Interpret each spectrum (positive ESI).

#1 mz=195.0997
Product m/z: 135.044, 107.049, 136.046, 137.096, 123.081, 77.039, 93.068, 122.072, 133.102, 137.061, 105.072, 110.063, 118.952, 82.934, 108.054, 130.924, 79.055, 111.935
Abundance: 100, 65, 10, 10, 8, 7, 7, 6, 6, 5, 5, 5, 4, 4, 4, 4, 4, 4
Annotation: Unknown. Eluted at 0.6 min.

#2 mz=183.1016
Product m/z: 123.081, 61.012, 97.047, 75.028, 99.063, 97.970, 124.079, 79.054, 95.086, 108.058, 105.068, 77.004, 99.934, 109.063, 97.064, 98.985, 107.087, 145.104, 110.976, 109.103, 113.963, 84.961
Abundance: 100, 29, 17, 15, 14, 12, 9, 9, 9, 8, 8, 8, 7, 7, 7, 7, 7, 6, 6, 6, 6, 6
assignment: -, -, -, -, -, -, -, C6H7+ (C4H8O3 lost), C7H11+ (C3H4O3 lost), -, -, -, -, -, C6H9O+ (C4H6O2 lost), -, -, -, -, -, -, -
Annotation: Ion C10H15O3+, likely [M+H]+ of C10H14O3; structure open. Eluted at 4.5 min.
Candidates for C10H14O3 [M+H]+, with the chance of each: (1,4-dimethyl-2-oxocyclohex-3-en-1-yl) acetate, CC(=O)OC1(C)CCC(C)=CC1=O: 0.05; (2,2-dimethyl-5-oxocyclohex-3-en-1-yl) acetate, CC(=O)OC1CC(=O)C=CC1(C)C: 0.04; (5,5-dimethyl-2-oxocyclohex-3-en-1-yl) acetate, CC(=O)OC1CC(C)(C)C=CC1=O: 0.03; other: 0.88

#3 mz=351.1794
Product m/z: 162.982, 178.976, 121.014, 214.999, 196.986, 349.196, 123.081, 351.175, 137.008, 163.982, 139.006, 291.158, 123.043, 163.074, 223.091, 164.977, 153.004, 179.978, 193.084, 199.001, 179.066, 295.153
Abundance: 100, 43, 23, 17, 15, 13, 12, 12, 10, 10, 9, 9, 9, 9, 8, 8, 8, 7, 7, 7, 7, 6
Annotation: Best ion formula, uncertain: C17H28NaO6+. The call may need more than this one scan. Some main peaks are unassigned, so the spectrum may be mixed. Eluted at 4.7 min.

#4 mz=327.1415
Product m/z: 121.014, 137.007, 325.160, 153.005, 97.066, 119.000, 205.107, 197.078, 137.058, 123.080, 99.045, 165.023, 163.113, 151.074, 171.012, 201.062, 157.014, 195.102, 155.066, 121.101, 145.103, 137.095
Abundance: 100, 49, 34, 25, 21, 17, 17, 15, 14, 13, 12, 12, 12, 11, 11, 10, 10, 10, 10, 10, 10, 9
assignment: C3H5O5+, C3H5O6+ (C11H19NaO lost), -, -, C6H9O+, -, C9H17O5+ (C5H7NaO2 lost), -, -, -, C5H7O2+, -, -, C9H11O2+ (C5H13NaO5 lost), -, -, C6H5O5+ (C8H19NaO2 lost), -, -, -, -, -
Annotation: Best ion formula, uncertain: C14H24NaO7+. The call may need more than this one scan. Eluted at 4.2 min.

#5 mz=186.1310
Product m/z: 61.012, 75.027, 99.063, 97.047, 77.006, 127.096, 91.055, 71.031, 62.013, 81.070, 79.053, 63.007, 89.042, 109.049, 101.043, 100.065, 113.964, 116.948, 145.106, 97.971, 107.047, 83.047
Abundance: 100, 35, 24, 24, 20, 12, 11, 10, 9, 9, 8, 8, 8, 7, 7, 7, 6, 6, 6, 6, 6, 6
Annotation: Small ions: 81.070 C6H9+. Eluted at 4.0 min.

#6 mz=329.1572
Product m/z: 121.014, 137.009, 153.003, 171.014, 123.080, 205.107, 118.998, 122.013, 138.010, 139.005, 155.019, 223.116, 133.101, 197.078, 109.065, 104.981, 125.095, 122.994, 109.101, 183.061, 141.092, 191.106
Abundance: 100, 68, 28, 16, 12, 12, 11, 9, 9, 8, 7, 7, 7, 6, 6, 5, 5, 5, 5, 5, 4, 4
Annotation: Small ions: 133.101 C10H13+. Ranked ion formulas (unconfirmed): C14H26NaO7+ 0.12. Eluted at 4.5 min.

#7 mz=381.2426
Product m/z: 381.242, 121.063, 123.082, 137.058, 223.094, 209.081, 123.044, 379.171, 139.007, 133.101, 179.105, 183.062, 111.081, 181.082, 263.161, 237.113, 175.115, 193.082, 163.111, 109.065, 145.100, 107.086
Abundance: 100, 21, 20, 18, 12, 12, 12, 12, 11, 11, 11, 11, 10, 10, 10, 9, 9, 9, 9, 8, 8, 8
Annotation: Best ion formula, uncertain: C25H33O3+. Eluted at 6.2 min.

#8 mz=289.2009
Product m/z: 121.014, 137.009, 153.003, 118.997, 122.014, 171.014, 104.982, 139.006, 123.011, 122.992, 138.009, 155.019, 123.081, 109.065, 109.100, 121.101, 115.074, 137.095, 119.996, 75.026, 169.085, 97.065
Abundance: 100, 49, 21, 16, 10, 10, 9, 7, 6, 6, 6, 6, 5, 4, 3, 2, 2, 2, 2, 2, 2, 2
assignment: C3H5O5+ (C12H24 lost), -, -, C3H3O5+ (C12H26 lost), -, -, C2HO5+ (C13H28 lost), -, -, -, -, -, -, -, -, -, -, -, -, -, -, -
Annotation: Best ion formula, uncertain: C15H29O5+. The call may need more than this one scan. Eluted at 4.1 min.

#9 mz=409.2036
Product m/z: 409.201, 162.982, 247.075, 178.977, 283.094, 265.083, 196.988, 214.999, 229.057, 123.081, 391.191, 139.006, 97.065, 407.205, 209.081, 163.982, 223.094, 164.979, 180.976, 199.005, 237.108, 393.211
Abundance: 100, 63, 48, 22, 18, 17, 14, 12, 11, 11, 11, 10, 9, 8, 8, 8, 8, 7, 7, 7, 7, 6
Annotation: Neutral losses: H2O to 391.191. Small ions: 97.065 C6H9O+. Eluted at 4.9 min.

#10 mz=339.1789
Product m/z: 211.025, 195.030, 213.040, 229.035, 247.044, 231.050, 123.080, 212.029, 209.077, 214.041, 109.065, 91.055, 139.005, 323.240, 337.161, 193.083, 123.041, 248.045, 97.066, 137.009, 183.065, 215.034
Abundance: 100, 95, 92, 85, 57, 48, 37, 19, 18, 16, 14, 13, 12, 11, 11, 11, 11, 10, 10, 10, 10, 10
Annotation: Small ions: 91.055 C7H7+. Ranked ion formulas (unconfirmed): C18H27O6+ 0.20. Eluted at 4.6 min.

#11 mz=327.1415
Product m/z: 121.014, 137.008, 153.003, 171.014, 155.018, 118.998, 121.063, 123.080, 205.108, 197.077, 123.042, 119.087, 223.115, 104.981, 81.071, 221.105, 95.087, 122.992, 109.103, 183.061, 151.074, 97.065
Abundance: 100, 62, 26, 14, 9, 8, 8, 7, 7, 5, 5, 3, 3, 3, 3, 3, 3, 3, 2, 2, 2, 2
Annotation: Ranked ion formulas (unconfirmed): C14H24NaO7+ 0.16. Eluted at 5.0 min.

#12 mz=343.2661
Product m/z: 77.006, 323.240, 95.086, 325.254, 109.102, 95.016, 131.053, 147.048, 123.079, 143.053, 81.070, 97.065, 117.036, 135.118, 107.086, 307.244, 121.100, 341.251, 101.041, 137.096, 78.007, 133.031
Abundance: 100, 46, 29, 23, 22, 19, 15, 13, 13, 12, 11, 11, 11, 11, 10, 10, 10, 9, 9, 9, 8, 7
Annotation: Neutral losses: H2O to 325.254, 2 H2O to 307.244. Small ions: 109.102 C8H13+, 107.086 C8H11+, 95.086 C7H11+, 81.070 C6H9+. Ranked ion formulas (unconfirmed): C20H39O2S+ 0.16. Eluted at 6.2 min.

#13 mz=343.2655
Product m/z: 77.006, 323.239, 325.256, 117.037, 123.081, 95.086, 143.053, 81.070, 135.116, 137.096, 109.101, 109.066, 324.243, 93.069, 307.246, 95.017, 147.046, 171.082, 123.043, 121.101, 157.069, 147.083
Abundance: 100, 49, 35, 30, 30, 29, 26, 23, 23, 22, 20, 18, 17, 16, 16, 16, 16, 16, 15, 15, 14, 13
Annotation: Neutral losses: H2O to 325.256, 2 H2O to 307.246. Small ions: 109.101 C8H13+, 109.066 C7H9O+, 95.086 C7H11+, 81.070 C6H9+. Ranked ion formulas (unconfirmed): C20H39O2S+ 0.10. Eluted at 5.6 min.

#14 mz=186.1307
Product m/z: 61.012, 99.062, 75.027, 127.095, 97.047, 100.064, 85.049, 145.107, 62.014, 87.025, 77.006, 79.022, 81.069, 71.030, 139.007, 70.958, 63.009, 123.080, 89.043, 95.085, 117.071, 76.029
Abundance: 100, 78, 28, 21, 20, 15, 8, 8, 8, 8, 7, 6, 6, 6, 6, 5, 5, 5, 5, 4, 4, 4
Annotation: Small ions: 81.069 C6H9+. Eluted at 4.6 min.

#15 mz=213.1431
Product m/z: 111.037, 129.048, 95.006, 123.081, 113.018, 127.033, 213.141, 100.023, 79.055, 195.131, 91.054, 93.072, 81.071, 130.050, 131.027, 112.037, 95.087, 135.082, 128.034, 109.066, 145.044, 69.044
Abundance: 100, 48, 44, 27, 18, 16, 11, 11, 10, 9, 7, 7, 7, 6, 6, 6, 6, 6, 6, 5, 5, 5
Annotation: Small ions: 95.087 C7H11+, 81.071 C6H9+, 79.055 C6H7+. Eluted at 4.4 min.

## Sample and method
Mass spectrometer: maXis
Sample: run type: blank; method: C18 RP-UHPLC, positive polarity, Bruker maXis Impact
Project: CIAO C18-LC-MS/MS Positive Polarity
Keywords: fecal, plasma, food
